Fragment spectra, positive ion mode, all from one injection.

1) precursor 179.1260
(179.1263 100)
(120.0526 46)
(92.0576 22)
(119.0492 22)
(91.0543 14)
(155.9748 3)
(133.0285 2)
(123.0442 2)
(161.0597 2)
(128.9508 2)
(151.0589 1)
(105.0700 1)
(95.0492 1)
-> The ion is C11H16NO+. What was isolated is the M+1 isotope of that ion. Retention time: 7.8 min.

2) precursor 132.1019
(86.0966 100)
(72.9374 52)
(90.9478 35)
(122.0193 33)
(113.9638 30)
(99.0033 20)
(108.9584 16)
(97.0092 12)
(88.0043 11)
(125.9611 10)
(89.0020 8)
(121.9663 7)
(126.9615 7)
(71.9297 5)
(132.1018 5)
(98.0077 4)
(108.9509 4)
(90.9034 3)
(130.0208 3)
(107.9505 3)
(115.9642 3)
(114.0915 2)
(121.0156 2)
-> [M+H]+ of C6H13NO2; a weak lead is Leucine, CC(C)CC(N)C(=O)O or something close to it. Much of the strong signal is not assigned to this ion. Retention time: 7.8 min.

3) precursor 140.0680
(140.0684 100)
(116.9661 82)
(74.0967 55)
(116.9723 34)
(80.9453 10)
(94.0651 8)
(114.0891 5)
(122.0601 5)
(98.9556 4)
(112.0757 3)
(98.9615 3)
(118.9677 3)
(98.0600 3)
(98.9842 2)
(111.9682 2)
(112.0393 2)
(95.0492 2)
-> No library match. No confident formula. Retention time: 7.8 min.

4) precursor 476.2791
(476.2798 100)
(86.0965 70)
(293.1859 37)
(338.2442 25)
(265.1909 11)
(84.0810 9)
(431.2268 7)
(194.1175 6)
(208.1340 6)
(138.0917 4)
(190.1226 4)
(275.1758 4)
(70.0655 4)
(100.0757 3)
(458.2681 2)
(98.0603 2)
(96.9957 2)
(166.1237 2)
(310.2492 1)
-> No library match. Candidate ion formulas, none certain: C22H42N3O6S+ (84% of fragment height). Small ions: 138.0917 C8H12NO+, 86.0965 C5H12N+, 84.0810 C5H10N+, 70.0655 C4H8N+. Often a marker: 86.0965 (leucine or isoleucine immonium); isomers are possible. Retention time: 7.9 min.

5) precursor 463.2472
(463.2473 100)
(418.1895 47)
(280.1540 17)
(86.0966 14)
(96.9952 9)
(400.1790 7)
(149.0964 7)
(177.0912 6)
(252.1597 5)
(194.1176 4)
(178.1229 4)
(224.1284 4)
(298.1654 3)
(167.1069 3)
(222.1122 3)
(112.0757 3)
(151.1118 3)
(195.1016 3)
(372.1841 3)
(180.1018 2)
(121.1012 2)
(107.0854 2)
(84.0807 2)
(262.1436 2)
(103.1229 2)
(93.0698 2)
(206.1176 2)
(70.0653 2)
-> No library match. Candidate ion formulas, none certain: C21H39N2O7S+ (100% of fragment height). Under C21H39N2O7S+: main product ions: 418.1895 C19H32NO7S+, 400.1790 C19H30NO6S+, 372.1841 C18H30NO5S+, 298.1654 C15H24NO5+, 280.1540 C15H22NO4+, 252.1597 C14H22NO3+, 224.1284 C12H18NO3+, 222.1122 C12H16NO3+, 195.1016 C11H15O3+, 194.1176 C11H16NO2+, 180.1018 C10H14NO2+, 178.1229 C11H16NO+, 177.0912 C11H13O2+, 167.1069 C10H15O2+, 151.1118 C10H15O+, 149.0964 C10H13O+, 121.1012 C9H13+, 112.0757 C6H10NO+, 107.0854 C8H11+, 96.9952 CH5O3S+, 86.0966 C5H12N+, 84.0807 C5H10N+. Neutral losses: C2H7N to 418.1895. Retention time: 7.9 min.

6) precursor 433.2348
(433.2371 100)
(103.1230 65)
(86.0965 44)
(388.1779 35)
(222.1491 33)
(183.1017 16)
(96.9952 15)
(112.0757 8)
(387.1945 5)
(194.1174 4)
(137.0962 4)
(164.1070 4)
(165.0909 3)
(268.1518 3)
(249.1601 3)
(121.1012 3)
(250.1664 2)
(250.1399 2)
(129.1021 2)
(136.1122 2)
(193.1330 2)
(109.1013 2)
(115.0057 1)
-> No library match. No confident formula. Neutral losses: C2H7N to 388.1779. Small ions: 164.1070 C10H14NO+, 137.0962 C9H13O+, 112.0757 C6H10NO+, 103.1230 C5H15N2+, 86.0965 C5H12N+. Often a marker: 86.0965 (leucine or isoleucine immonium); isomers are possible. Retention time: 7.9 min.

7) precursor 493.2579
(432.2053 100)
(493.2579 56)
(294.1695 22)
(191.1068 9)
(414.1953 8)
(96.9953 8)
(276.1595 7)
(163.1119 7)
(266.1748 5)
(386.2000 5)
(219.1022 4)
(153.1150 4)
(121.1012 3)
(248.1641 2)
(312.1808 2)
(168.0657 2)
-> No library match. Candidate ion formulas, none certain: C22H41N2O8S+ (95% of fragment height). Small ions: 163.1119 C11H15O+. Retention time: 8.0 min.

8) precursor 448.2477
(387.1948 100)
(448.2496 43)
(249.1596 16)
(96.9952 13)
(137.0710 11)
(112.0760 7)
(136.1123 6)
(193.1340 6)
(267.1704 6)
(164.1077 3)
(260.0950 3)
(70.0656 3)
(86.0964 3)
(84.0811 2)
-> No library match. Candidate ion formulas, none certain: C20H38N3O6S+ (91% of fragment height). Small ions: 137.0710 C7H9N2O+, 136.1123 C9H14N+, 112.0760 C6H10NO+. Retention time: 8.0 min.

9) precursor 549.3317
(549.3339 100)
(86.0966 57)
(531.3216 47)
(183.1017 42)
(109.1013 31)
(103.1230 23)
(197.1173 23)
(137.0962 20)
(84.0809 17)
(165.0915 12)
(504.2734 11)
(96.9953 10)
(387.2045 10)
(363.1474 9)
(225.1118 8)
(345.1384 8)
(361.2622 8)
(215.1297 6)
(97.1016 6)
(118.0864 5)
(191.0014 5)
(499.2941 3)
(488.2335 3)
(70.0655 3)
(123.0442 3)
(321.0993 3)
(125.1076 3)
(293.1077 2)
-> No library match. Candidate ion formulas, none certain: C33H45N2O5+ (86% of fragment height). The first would be C33H44N2O5 as [M+H]+. Under C33H45N2O5+: fragments: 531.3216 C33H43N2O4+, 504.2734 C31H38NO5+, 293.1077 C21H13N2+, 225.1118 C12H17O4+, 197.1173 C11H17O3+, 183.1017 C10H15O3+, 165.0915 C10H13O2+, 137.0962 C9H13O+, 125.1076 C7H13N2+, 123.0442 C7H7O2+, 118.0864 C5H12NO2+, 109.1013 C8H13+, 103.1230 C5H15N2+, 97.1016 C7H13+, 86.0966 C5H12N+, 84.0809 C5H10N+, 70.0655 C4H8N+. Neutral losses: H2O to 531.3216, C2H7N to 504.2734. Retention time: 8.0 min.

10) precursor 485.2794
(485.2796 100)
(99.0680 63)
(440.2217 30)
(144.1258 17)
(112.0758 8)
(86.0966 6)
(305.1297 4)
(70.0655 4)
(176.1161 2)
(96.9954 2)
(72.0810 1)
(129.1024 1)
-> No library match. Candidate ion formulas, none certain: C23H41N4O5S+ (93% of fragment height); C31H37N2O3+ (86% of fragment height). Neutral losses: C2H7N to 440.2217. Small ions: 112.0758 C6H10NO+, 86.0966 C5H12N+, 70.0655 C4H8N+. Retention time: 8.0 min.

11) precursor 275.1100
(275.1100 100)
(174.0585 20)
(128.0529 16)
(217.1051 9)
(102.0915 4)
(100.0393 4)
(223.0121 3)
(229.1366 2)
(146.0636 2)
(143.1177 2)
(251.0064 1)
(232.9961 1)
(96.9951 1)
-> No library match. No confident formula. Small ions: 143.1177 C7H15N2O+, 102.0915 C5H12NO+, 100.0393 C4H6NO2+. Retention time: 8.1 min.

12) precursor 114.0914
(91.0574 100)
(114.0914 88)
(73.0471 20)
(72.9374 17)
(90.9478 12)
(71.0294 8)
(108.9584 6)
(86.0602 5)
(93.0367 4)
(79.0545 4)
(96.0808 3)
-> The ion is C6H12NO+. Possibly formed in the source. Much of the strong signal is not assigned to this ion. Retention time: 8.3 min.

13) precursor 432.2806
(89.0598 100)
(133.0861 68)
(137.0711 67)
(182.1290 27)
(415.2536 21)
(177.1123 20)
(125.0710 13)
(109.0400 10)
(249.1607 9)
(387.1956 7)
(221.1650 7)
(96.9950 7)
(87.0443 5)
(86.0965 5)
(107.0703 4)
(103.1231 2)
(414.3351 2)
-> [M+NH4]+ of C18H38O10; best candidate, uncertain: Nonaethylene glycol, OCCOCCOCCOCCOCCOCCOCCOCCOCCO. Class: Organooxygen compounds. Retention time: 8.3 min.
Assigned peaks: 415.2536: C18H39O10+ | 177.1123: C8H17O4+ | 133.0861: C6H13O3+ | 89.0598: C4H9O2+ | 87.0443: C4H7O2+
Chance of each structure for C18H38O10 [M+NH4]+: Nonaethylene glycol, OCCOCCOCCOCCOCCOCCOCCOCCOCCO (0.66) | something else (0.34)

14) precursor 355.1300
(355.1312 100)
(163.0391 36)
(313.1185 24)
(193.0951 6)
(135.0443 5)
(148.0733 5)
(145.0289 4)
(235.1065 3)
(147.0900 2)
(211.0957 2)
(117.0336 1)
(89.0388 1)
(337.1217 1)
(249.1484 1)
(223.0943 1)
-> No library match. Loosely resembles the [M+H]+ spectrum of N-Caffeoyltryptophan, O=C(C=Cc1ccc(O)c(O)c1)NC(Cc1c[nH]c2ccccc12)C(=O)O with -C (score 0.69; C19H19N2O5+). Candidate ion formulas, none certain: C19H19N2O5+ (71% of fragment height). Neutral losses: C2H2O to 313.1185. Retention time: 8.3 min.

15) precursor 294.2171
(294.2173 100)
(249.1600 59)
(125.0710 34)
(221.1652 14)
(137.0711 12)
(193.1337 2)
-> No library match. Candidate ion formulas, none certain: C16H28N3O2+ (86% of fragment height). Neutral losses: C2H7N to 249.1600. Small ions: 137.0711 C7H9N2O+, 125.0710 C6H9N2O+. Retention time: 8.4 min.

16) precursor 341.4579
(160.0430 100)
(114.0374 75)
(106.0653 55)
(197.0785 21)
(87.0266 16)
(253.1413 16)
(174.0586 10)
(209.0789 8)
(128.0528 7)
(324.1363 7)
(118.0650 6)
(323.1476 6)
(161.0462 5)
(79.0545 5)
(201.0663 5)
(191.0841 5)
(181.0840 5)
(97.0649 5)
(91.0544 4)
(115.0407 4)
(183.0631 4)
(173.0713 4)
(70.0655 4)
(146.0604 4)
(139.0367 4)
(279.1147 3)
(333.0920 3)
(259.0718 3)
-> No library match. No confident formula. Small ions: 118.0650 C8H8N+, 106.0653 C7H8N+, 79.0545 C6H7+. Retention time: 8.8 min.

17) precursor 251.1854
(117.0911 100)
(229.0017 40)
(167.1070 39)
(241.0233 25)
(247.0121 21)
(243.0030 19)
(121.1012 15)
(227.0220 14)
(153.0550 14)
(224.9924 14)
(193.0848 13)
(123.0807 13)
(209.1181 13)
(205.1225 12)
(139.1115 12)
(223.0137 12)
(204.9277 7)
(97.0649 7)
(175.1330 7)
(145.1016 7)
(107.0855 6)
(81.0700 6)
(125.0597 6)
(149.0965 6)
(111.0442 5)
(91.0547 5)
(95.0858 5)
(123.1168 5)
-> Tentative composition C12H27O5+. Retention time: 8.8 min.

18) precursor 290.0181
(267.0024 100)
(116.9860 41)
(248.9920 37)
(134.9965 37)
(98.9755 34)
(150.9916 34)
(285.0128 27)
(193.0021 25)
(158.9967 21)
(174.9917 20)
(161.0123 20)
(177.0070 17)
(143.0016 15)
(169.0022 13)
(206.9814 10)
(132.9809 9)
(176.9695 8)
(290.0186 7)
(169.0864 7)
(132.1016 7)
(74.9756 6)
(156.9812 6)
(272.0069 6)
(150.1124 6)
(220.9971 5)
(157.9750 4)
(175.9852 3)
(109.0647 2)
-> Reads as metal adduct ion. Retention time: 8.9 min.

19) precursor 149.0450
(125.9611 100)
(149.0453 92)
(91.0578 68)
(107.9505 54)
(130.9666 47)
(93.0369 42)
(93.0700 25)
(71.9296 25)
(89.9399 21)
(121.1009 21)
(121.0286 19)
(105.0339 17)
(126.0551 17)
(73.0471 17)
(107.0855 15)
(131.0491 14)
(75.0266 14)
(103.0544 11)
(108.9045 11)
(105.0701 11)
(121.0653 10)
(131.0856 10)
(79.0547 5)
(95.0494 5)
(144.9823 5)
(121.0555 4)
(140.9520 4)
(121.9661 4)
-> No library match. No confident formula. Small ions: 126.0551 C6H8NO2+, 79.0547 C6H7+. Retention time: 9.0 min.

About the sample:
Acquired on: Q Exactive
Method: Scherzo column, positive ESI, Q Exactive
Run type: blank
Data set: Tomato Endophyte Positive Mode
Accession: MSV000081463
